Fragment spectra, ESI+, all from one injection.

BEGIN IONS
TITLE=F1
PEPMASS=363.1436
211.112 14 C15H15O+
239.106 16 C16H15O2+
257.117 14 C16H17O3+
271.134 21 C17H19O3+ (loss of C2H4O4)
299.128 30 C18H19O4+ (loss of CH2O2 + H2O)
317.140 27
327.123 18 C19H19O5+ (loss of 2 H2O)
345.135 37
345.174 14
363.145 100 precursor
END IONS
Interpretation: Ion C19H23O7+, likely [M+H]+ of C19H22O7; structure open. RT 282 s.

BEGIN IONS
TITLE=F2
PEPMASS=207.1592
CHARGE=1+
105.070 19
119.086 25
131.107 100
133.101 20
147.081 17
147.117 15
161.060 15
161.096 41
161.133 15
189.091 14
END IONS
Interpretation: Ion C10H23O4+, likely [M+H]+ of C10H22O4; structure open. RT 286 s.

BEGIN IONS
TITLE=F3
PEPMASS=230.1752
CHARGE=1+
112.112 29 C7H14N+
130.123 32 C7H16NO+ (piece *N1CCCCC1CCO)
174.113 100 C8H16NO3+ (piece *OC(=O)N1CCCCC1CCO)
230.175 37 precursor
END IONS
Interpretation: [M+H]+ of C12H23NO3, probably Icaridin, CCC(C)OC(=O)N1CCCCC1CCO. Class: Piperidines. RT 287 s.
Possible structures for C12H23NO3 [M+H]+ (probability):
  Icaridin, CCC(C)OC(=O)N1CCCCC1CCO: 0.81
  something else: 0.19

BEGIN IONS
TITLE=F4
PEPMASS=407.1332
283.134 12 C18H19O3+
297.149 18
325.144 16
343.118 19 C19H19O6+ (loss of CH2O2 + H2O)
343.156 23
361.168 16
371.151 17
389.123 20 C20H21O8+ (loss of H2O)
389.164 28
407.132 100 precursor
END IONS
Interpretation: Ion formula probably C20H23O9+. Another ion of the same compound would help confirm this. RT 290 s.

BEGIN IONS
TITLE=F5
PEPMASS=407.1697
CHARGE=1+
297.149 25 C19H21O3+
301.144 20 C18H21O4+
325.144 29 C20H21O4+ (loss of CH6O4)
343.118 23 C19H19O6+ (loss of C2H8O2)
343.155 35 C20H23O5+ (loss of CH2O2 + H2O)
361.168 23
371.151 24
389.123 27
389.161 47
407.173 100 precursor
END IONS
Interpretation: Ion C21H27O8+, likely [M+H]+ of C21H26O8; structure open. RT 293 s.

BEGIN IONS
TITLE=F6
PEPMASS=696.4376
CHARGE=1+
87.044 16 C4H7O2+
89.060 100 C4H9O2+ (piece *CCOCCO)
107.070 3
131.071 6 C6H11O3+
133.086 64 C6H13O3+ (piece *CCOCCOCCO)
177.112 18 C8H17O4+ (piece *CCOCCOCCOCCO)
679.409 5
END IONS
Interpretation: [M+NH4]+ of C30H62O16, probably HO-PEG15-OH, OCCOCCOCCOCCOCCOCCOCCOCCOCCOCCOCCOCCOCCOCCOCCO. RT 295 s.
Possible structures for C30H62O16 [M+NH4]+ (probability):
  HO-PEG15-OH, OCCOCCOCCOCCOCCOCCOCCOCCOCCOCCOCCOCCOCCOCCOCCO: 0.89
  something else: 0.11

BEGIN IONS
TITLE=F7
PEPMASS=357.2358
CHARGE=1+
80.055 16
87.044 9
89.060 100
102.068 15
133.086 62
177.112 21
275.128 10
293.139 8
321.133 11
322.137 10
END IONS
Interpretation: Small ions: 133.086 C6H13O3+, 89.060 C4H9O2+, 87.044 C4H7O2+. Commonly read as 133.086 (polyethylene glycol unit), 89.060 (polyethylene glycol unit), though other structures fit. Formula: undetermined. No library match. RT 295 s.

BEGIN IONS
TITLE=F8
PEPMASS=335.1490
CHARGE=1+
225.127 21 C16H17O+
229.122 30 C15H17O2+
243.138 28 C16H19O2+ (loss of C2H4O4)
271.134 45 C17H19O3+ (loss of CH2O2 + H2O)
289.108 23 C16H17O5+ (loss of C2H6O)
289.144 41 C17H21O4+ (loss of CH2O2)
299.129 21 C18H19O4+ (loss of 2 H2O)
317.103 23
317.140 48
335.150 100 precursor
END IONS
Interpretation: Ion C18H23O6+, likely [M+H]+ of C18H22O6; structure open. RT 298 s.

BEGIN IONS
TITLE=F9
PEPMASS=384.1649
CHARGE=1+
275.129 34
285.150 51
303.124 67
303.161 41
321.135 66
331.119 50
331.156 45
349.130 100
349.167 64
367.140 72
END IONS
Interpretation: Ion C18H26NO8+, likely [M+NH4]+ of C18H22O8; structure open. RT 300 s.

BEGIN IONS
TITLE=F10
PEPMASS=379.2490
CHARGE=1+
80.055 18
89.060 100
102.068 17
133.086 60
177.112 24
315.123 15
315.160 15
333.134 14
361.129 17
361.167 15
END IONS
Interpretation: Ion formula probably C22H35O5+. RT 302 s.

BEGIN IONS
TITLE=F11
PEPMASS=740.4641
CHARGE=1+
87.044 18 C4H7O2+
89.060 100 C4H9O2+ (piece *CCOCCO)
107.070 3
131.071 6 C6H11O3+
133.086 69 C6H13O3+ (piece *CCOCCOCCO)
175.097 4
177.112 17 C8H17O4+ (piece *CCOCCOCCOCCO)
723.438 4
END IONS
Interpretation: [M+NH4]+ of C32H66O17, probably HO-PEG16-OH, OCCOCCOCCOCCOCCOCCOCCOCCOCCOCCOCCOCCOCCOCCOCCOCCO. Class: Organooxygen compounds. RT 302 s.
Possible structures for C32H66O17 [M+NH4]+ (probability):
  HO-PEG16-OH, OCCOCCOCCOCCOCCOCCOCCOCCOCCOCCOCCOCCOCCOCCOCCOCCO: 0.83
  something else: 0.17

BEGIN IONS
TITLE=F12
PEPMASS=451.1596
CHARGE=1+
341.138 14 C20H21O5+
369.131 14
369.174 15
387.140 19
387.189 12
397.170 12
405.153 11
415.185 12
433.141 22
451.158 100 precursor
END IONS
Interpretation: Ion C22H27O10+, likely [M+H]+ of C22H26O10; structure open. A better scan would help confirm this. RT 302 s.

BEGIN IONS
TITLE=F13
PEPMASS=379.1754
287.129 45 C17H19O4+ (loss of C3H8O3)
297.149 42 C19H21O3+ (loss of CH6O4)
315.123 57 C18H19O5+ (loss of C2H8O2)
315.159 70 C19H23O4+ (loss of CH2O2 + H2O)
333.134 55 C18H21O6+ (loss of C2H6O)
343.118 39
343.155 49 C20H23O5+ (loss of 2 H2O)
361.129 81
361.167 59
379.177 100 precursor
END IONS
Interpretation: Ion C20H27O7+, likely [M+H]+ of C20H26O7; structure open. RT 308 s.

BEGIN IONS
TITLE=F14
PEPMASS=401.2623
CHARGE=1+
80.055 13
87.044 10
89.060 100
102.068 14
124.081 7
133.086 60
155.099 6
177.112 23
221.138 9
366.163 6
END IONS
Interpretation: Small ions: 133.086 C6H13O3+, 89.060 C4H9O2+, 87.044 C4H7O2+. Commonly read as 133.086 (polyethylene glycol unit), 89.060 (polyethylene glycol unit), though other structures fit. Formula: undetermined. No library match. RT 309 s.

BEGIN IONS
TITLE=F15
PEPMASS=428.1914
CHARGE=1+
301.144 32 C18H21O4+
319.155 24 C18H23O5+
329.139 48 C19H21O5+ (loss of CH9NO4)
347.149 68 C19H23O6+ (loss of CH7NO3)
351.144 24 C18H23O7+ (loss of C2H7NO2)
357.132 27
365.160 47 C19H25O7+ (loss of CH5NO2)
375.144 74 C20H23O7+ (loss of 2 H2O + NH3)
393.156 100
411.169 54
END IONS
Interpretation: Ion C20H30NO9+, likely [M+NH4]+ of C20H26O9; structure open. RT 311 s.

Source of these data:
Source given for the study: environmental samples
Mass spectrometer: Q Exactive
Sample: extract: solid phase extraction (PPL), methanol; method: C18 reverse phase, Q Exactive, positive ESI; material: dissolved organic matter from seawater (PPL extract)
Study: Lab ETNP 2017 and 2018
